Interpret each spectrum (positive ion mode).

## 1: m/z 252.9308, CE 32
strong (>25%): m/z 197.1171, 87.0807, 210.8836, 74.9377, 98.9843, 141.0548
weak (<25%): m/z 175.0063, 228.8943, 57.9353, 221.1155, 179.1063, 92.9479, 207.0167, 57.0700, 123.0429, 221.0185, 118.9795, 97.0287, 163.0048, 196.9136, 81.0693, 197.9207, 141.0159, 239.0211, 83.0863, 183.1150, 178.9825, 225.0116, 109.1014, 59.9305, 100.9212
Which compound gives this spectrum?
Neutral losses: C3H6 to 210.8836. The spectrum may be mixed. Elutes at 17.5 min.

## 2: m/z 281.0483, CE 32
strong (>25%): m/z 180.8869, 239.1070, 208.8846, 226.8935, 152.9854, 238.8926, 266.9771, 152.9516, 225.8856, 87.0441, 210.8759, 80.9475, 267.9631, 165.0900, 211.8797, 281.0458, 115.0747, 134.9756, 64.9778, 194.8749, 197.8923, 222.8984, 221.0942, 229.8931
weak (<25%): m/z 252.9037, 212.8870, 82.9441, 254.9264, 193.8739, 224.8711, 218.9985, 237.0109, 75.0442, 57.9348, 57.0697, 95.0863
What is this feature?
Likely inorganic or metal-containing ion. Elutes at 17.5 min.

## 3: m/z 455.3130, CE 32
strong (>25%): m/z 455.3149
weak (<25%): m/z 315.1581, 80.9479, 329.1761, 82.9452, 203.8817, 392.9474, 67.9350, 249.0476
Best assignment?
Tentative composition C27H44NaO4+. This scan alone may not settle the call. Elutes at 17.5 min.

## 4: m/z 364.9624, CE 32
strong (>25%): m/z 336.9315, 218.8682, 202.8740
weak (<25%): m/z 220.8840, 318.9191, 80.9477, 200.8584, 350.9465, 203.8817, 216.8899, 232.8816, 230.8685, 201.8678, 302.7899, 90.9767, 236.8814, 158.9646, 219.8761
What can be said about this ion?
Likely inorganic or metal-containing ion. Elutes at 17.5 min.

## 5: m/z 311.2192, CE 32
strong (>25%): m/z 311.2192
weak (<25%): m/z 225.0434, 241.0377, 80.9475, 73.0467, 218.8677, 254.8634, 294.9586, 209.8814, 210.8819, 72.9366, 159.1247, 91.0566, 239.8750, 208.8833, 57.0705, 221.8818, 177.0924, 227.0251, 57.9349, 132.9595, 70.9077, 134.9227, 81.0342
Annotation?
Likely magnesium adduct ion: MgC18H32ONa+. Elutes at 17.5 min.

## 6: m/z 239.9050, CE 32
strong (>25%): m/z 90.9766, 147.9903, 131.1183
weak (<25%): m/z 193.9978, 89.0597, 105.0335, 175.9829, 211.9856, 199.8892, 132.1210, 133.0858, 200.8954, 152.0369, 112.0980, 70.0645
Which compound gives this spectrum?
Unknown. The spectrum may be mixed. Elutes at 17.5 min.

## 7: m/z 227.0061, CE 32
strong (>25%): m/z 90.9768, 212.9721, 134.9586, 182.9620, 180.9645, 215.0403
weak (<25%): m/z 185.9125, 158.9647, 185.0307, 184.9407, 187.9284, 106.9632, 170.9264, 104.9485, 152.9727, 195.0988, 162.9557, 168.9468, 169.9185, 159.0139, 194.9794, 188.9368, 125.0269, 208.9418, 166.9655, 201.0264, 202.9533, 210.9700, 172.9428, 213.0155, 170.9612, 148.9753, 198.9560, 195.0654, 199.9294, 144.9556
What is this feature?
Likely inorganic or metal-containing ion. The spectrum may be mixed. Elutes at 17.5 min.

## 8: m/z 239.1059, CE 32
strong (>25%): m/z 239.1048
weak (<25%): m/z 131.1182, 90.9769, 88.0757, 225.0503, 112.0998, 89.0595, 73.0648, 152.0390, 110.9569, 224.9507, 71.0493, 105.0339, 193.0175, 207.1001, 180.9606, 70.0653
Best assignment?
Tentatively 4-(2-Hydroxyethyl)-1-piperazineethanesulfonic acid, O=S(=O)(O)CCN1CCN(CCO)CC1 (C8H18N2O4S, [M+H]+). The call may need more than this one scan. The spectrum may be mixed. Elutes at 17.5 min.
Peak formulas, by exact mass: 239.1048: precursor; 131.1182: C6H15N2O+; 105.0339: C7H5O+; 89.0595: C4H9O2+; 88.0757: C4H10NO+; 73.0648: C4H9O+; 71.0493: C4H7O+; 70.0653: C4H8N+
Candidates for C8H18N2O4S [M+H]+, with the chance of each: 4-(2-Hydroxyethyl)-1-piperazineethanesulfonic acid, O=S(=O)(O)CCN1CCN(CCO)CC1, p=0.67; none of these, p=0.33

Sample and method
Organism: Homo sapiens
Acquired on: Thermo Q Exactive HF-X Orbitrap
Preparation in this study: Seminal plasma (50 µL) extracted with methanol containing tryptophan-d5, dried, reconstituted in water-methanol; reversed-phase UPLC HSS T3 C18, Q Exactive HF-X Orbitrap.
Material: seminal plasma
Birth outcome: Not-live birth
Clinical group: normal semen quality
Run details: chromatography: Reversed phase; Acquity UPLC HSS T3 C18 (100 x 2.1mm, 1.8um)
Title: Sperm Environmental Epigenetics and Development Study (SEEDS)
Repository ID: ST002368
